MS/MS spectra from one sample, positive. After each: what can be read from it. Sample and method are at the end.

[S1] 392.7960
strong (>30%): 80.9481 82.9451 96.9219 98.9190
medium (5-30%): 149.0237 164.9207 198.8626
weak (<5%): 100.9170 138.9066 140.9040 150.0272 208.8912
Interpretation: Reads as inorganic or metal-containing ion. tR 38 s.

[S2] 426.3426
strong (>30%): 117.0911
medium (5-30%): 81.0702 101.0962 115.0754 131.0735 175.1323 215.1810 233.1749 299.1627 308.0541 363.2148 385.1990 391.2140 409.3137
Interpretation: By mass alone: 117.0911 C6H13O2+, 115.0754 C6H11O2+, 101.0962 C6H13O+, 81.0702 C6H9+. tR 566 s.

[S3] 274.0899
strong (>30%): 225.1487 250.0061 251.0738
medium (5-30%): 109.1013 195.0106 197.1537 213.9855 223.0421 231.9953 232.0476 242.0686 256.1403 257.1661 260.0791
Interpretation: By mass alone: 109.1013 C8H13+. tR 508 s.

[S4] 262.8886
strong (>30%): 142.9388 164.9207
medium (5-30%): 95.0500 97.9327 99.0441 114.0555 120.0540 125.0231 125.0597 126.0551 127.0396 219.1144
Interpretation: Reads as inorganic or metal-containing ion. This scan alone may not settle the call. tR 52 s.

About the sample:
Instrument: Q Exactive
Preparation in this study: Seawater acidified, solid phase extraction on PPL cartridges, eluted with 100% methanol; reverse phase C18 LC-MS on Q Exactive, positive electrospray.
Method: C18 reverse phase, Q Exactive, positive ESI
Run type: pooled QC
Dataset: Lab ETNP 2017 and 2018
MassIVE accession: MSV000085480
